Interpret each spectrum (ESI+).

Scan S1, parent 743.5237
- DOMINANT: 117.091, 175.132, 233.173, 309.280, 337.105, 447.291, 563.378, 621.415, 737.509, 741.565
Fragments with one fitting formula: 117.091 C6H13O2+. Formula: undetermined. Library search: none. Observed at 704 s.

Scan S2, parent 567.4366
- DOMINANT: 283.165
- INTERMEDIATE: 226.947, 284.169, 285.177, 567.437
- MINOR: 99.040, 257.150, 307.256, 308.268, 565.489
Ion formula probably C37H59O4+. A better scan would help confirm this. Much of the strong signal is not assigned to this ion. Observed at 704 s.

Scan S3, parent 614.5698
- DOMINANT: 309.279 [C20H37O2+], 310.283
- INTERMEDIATE: 86.106, 133.096, 299.163, 303.194, 305.177, 311.293 [C20H39O2+], 330.208, 611.469
Ion formula probably C37H76NO5+. Confidence 0.71. Observed at 703 s.

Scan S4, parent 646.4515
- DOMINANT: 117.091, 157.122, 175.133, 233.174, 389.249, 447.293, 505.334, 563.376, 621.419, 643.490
Fragments with one fitting formula: 157.122 C9H17O2+, 117.091 C6H13O2+. Formula: undetermined. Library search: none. Observed at 700 s.

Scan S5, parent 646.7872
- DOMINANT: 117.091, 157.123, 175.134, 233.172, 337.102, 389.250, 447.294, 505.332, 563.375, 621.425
Fragments with one fitting formula: 117.091 C6H13O2+. Formula: undetermined. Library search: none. Observed at 701 s.

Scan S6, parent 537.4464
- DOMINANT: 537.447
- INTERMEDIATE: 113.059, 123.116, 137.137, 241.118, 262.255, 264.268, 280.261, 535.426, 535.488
Ion formula C31H62NaO5+; adduct and structure open. This ion alone may not settle the call. Observed at 699 s.

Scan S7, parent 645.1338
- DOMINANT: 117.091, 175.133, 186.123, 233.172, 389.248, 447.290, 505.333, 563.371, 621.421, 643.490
Fragments with one fitting formula: 117.091 C6H13O2+. Formula: undetermined. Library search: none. Observed at 700 s.

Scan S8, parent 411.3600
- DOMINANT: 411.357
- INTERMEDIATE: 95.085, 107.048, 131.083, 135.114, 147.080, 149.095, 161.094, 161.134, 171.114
Fragments with one fitting formula: 95.085 C7H11+. Formula: undetermined. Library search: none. Observed at 704 s.

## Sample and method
Sample origin: Homo sapiens
Instrument: maXis
Study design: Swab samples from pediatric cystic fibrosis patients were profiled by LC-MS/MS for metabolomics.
Clinical group: pediatric cystic fibrosis
Method: maXis LC-MS/MS
Project: Pediatric CF samples
Tags: Cystic fibrosis, pediatric
